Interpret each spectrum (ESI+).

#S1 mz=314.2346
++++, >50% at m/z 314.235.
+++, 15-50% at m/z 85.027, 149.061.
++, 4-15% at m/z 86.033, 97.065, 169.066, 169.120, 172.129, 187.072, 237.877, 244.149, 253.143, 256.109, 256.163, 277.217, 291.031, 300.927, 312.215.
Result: The ion is C17H32NO4+. This scan alone may not settle the call. Retention time: 243 s.

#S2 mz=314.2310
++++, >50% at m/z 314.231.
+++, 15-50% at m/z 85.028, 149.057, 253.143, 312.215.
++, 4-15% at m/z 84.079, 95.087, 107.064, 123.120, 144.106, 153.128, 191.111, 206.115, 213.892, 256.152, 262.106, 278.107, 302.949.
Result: The ion is C17H32NO4+. This scan alone may not settle the call. Retention time: 244 s.

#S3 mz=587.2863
++++, >50% at m/z 343.167, 464.217 [C26H30N3O5+].
+++, 15-50% at m/z 267.129 [C8H19N4O6+], 344.172, 346.196 [C15H28N3O6+], 348.209 [C22H26N3O+], 406.214, 421.230, 462.202 [C26H28N3O5+], 463.206 [C30H27N2O3+], 465.223, 466.225, 587.283 [precursor].
++, 4-15% at m/z 211.122 [C14H15N2+], 333.184, 390.187 [C28H24NO+], 465.166 [C30H25O5+], 585.269.
Result: Best ion formula, uncertain: C33H39N4O6+. (p = 0.59). Retention time: 245 s.
Candidates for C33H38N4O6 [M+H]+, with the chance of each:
- Phycourobilin, C=CC1=C(C)C(CC2=NC(=Cc3[nH]c(CC4NC(=O)C(C)=C4C=C)c(C)c3CCC(=O)O)C(CCC(=O)O)=C2C)NC1=O, p=0.14
- C=CC1=C(C)C(Cc2[nH]c(C=c3[nH]c(=CC4=NC(=O)C(C)C4=CC)c(C)c3CCC(=O)O)c(CCC(=O)O)c2C)NC1=O, p=0.05
- other, p=0.81

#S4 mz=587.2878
++++, >50% at m/z 343.164 [C19H23N2O4+].
+++, 15-50% at m/z 333.184 [C23H25O2+], 344.170, 346.195 [C15H28N3O6+], 464.217 [C26H30N3O5+], 465.223, 466.231 [C26H32N3O5+], 585.271, 587.279.
++, 4-15% at m/z 145.958, 248.201 [C16H26NO+], 300.143 [C14H22NO6+], 316.079, 332.169, 348.208 [C22H26N3O+], 462.201 [C26H28N3O5+], 486.101, 546.996.
Result: Best ion formula, uncertain: C33H39N4O6+. (p = 0.80). Retention time: 245 s.
Candidates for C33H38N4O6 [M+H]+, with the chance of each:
- Phycourobilin, C=CC1=C(C)C(CC2=NC(=Cc3[nH]c(CC4NC(=O)C(C)=C4C=C)c(C)c3CCC(=O)O)C(CCC(=O)O)=C2C)NC1=O, p=0.14
- C=CC1=C(C)C(Cc2[nH]c(C=c3[nH]c(=CC4=NC(=O)C(C)C4=CC)c(C)c3CCC(=O)O)c(CCC(=O)O)c2C)NC1=O, p=0.12
- C=CC1=C(C)C(=O)NC1Cc1[nH]c(C=c2[nH]c(=CC3=NC(=O)C(CC)=C3C)c(C)c2CCC(=O)O)c(CCC(=O)O)c1C, p=0.04
- other, p=0.70

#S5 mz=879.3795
++++, >50% at m/z 177.053, 291.133 [C15H19N2O4+], 325.108, 879.376 [precursor].
+++, 15-50% at m/z 145.031, 248.129 [C14H18NO3+], 265.156 [C14H21N2O3+], 351.082, 439.184, 589.262, 875.356.
++, 4-15% at m/z 265.082 [C12H13N2O5+], 301.085 [C20H13O3+], 307.099, 351.144, 438.728, 463.005, 703.327.
Result: Ion C48H55N4O12+, likely [M+H]+ of C48H54N4O12; structure open. This scan alone may not settle the call. (p = 0.81). Retention time: 246 s.

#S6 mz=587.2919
++++, >50% at m/z 343.170 [C24H23O2+], 464.218 [C26H30N3O5+], 587.291 [precursor].
+++, 15-50% at m/z 266.951, 269.129 [C16H17N2O2+], 333.185 [C23H25O2+], 344.173, 346.190 [C22H24N3O+], 347.197 [C19H27N2O4+], 390.183, 392.195 [C23H26N3O3+], 404.197 [C24H26N3O3+], 421.234 [C22H33N2O6+], 465.229, 466.236, 585.264.
++, 4-15% at m/z 407.214 [C28H27N2O+], 463.224.
Result: Best ion formula, uncertain: C33H39N4O6+. This scan alone may not settle the call. (p = 0.61). Retention time: 246 s.
Candidates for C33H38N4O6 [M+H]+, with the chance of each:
- C=CC1=C(C)C(Cc2[nH]c(C=c3[nH]c(=CC4=NC(=O)C(C)C4=CC)c(C)c3CCC(=O)O)c(CCC(=O)O)c2C)NC1=O, p=0.25
- other, p=0.75

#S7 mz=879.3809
++++, >50% at m/z 879.384 [precursor].
+++, 15-50% at m/z 177.055 [C10H9O3+], 178.055, 265.158 [C19H21O+], 351.083, 703.330.
++, 4-15% at m/z 266.164 [C17H20N3+], 291.130 [C10H19N4O6+], 307.094, 324.103, 325.111, 326.107 [C11H20NO10+], 439.180, 631.306, 644.068, 875.439, 876.391, 876.459.
Result: Ion C48H55N4O12+, likely [M+H]+ of C48H54N4O12; structure open. This scan alone may not settle the call. (p = 0.83). Retention time: 247 s.

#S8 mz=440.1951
++++, >50% at m/z 177.055 [C10H9O3+].
+++, 15-50% at m/z 145.024, 178.059.
++, 4-15% at m/z 144.080, 179.059, 219.095, 249.114, 251.076 [C9H15O8+], 265.158 [C19H21O+], 275.029, 292.076, 295.021, 307.096 [C19H15O4+], 325.114, 381.093, 423.048, 438.234, 440.193 [precursor].
Result: Best ion formula, uncertain: C21H30NO9+. This scan alone may not settle the call. (p = 0.65). Retention time: 247 s.

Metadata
Sample origin: Homo sapiens
Instrument: impact
Study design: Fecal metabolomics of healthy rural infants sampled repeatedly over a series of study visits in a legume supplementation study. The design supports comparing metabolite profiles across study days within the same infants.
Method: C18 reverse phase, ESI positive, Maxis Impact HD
Time: day 18
Material: feces
Extract: ethanol-water (9:1)
Clinical group: healthy
Dataset: Malawi Legume Study
Keywords: Stool, metabolomics
MassIVE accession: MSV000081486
